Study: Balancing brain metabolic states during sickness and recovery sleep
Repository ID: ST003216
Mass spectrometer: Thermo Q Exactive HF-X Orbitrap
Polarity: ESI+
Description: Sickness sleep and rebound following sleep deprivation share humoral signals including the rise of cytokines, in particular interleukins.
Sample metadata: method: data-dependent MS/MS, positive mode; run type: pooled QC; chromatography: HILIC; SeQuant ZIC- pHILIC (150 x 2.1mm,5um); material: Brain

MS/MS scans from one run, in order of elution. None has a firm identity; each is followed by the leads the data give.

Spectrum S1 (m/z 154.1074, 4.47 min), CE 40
**40-100%** 71.049 [C4H7O+ (loss of CH9NO3)] 119.070 [C5H11O3+ (loss of H2O + NH3)] 137.081 [C5H13O4+ (loss of NH3)]
**10-40%** 83.049 [C5H7O+ (loss of H9NO3)] 89.060 [C4H9O2+ (loss of CH7NO2)] 101.060 [C5H9O2+ (loss of 2 H2O + NH3)]
**0-10%** 55.054 [C4H7+ (loss of CH9NO4)] 78.085
Annotation?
Likely Pentaerythritol, OCC(CO)(CO)CO (C5H12O4, [M+NH4]+). Class: Organooxygen compounds. Confidence 0.74.
Chance of each structure for C5H12O4 [M+NH4]+: Pentaerythritol, OCC(CO)(CO)CO: 74%; 2-Methylerythritol, CC(O)(CO)C(O)CO: 3%; not listed: 23%

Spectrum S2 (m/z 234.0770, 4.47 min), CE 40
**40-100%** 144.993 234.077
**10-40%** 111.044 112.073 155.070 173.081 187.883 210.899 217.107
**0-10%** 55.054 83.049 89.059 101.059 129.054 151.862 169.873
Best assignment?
C7H17NNaO4S+; most likely C7H17NO4S as [M+Na]+. No structure assigned.

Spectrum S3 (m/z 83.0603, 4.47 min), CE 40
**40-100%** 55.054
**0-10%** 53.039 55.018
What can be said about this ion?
C4H7N2+; most likely C4H6N2 as [M+H]+. No structure assigned. The spectrum may be mixed.

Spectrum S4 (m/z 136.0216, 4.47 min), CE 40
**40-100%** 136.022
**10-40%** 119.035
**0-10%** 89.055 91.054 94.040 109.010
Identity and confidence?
Best ion formula, uncertain: C7H6NS+. The spectrum may be mixed.

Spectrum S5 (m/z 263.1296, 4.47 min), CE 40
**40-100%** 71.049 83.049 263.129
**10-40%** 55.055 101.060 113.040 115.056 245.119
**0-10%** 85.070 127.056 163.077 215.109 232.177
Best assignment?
Losses from the precursor: H2O to 245.119. Low-mass fragments fit 101.060 C5H9O2+, 83.049 C5H7O+, 71.049 C4H7O+, 55.055 C4H7+.

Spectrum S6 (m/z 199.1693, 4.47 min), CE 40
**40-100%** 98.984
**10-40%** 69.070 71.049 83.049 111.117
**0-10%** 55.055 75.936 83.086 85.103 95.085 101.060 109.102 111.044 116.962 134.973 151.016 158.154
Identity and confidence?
Composition C12H23O2+; not identified further. The spectrum may be mixed.

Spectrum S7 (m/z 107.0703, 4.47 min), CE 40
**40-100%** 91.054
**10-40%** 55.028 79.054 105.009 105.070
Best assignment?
Best ion formula, uncertain: C4H11O3+. A better scan would help confirm this. Some main peaks are unassigned, so the spectrum may be mixed.

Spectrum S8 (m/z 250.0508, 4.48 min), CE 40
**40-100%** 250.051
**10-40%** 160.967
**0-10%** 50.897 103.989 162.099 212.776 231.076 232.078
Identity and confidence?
Formula candidates: C9H14Cl2N3O+ (46% of fragment height).

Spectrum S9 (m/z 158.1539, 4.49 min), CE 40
**40-100%** 158.154 [C9H20NO+ precursor]
**10-40%** 72.081 [C4H10N+ (loss of C5H10O)] 102.091 [C5H12NO+ (loss of C4H8)] 114.091 [C6H12NO+ (loss of C3H8)]
**0-10%** 57.070 [C4H9+ (loss of C5H11NO)] 58.065 [C3H8N+ (loss of C6H12O)] 75.935 88.040 93.946 98.096 [C6H12N+ (loss of C3H8O)] 112.076 116.055 116.107 [C6H14NO+ (loss of C3H6)] 116.962 134.972
Identity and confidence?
C9H20NO+; most likely C9H19NO as [M+H]+. No structure assigned. Confidence 0.89. The spectrum may be mixed.

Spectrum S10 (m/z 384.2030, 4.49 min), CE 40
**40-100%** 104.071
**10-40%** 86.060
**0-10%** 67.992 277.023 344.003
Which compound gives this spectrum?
Low-mass fragments fit 104.071 C4H10NO2+, 86.060 C4H8NO+.

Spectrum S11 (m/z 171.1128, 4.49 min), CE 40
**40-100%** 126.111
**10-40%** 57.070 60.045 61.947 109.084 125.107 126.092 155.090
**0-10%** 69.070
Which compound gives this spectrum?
C8H15N2O2+; most likely C8H14N2O2 as [M+H]+. No structure assigned. Some main peaks are unassigned, so the spectrum may be mixed.

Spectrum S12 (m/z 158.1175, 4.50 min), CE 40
**40-100%** 158.118 [C8H16NO2+ precursor]
**10-40%** 102.091 [C5H12NO+ (loss of C3H4O)] 114.091 [C6H12NO+ (loss of C2H4O)]
**0-10%** 57.070 [C4H9+ (loss of C4H7NO2)] 58.065 [C3H8N+ (loss of C5H8O2)] 70.065 [C4H8N+ (loss of C4H8O2)] 72.081 [C4H10N+ (loss of C4H6O2)] 75.935 88.039 [C3H6NO2+ (loss of C5H10)] 93.946 98.096 [C6H12N+ (loss of C2H4O2)] 112.075 [C6H10NO+ (loss of C2H6O)] 113.107 114.110 116.961 134.973
Identity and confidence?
C8H16NO2+; most likely C8H15NO2 as [M+H]+. No structure assigned. Confidence 0.70. The spectrum may be mixed.

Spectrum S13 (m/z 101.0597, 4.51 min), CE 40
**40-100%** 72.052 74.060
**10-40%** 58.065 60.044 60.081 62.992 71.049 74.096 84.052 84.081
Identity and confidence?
Losses from the precursor: CH2O to 71.049. Low-mass fragments fit 71.049 C4H7O+, 60.044 C2H6NO+.

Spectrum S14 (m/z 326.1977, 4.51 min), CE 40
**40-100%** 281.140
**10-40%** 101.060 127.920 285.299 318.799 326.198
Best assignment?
Losses from the precursor: C2H7N to 281.140. Low-mass fragments fit 101.060 C5H9O2+.

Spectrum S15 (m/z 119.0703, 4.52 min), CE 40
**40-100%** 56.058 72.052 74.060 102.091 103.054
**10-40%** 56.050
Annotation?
Best ion formula, uncertain: C5H11O3+. May be an in-source fragment. Some main peaks are unassigned, so the spectrum may be mixed.
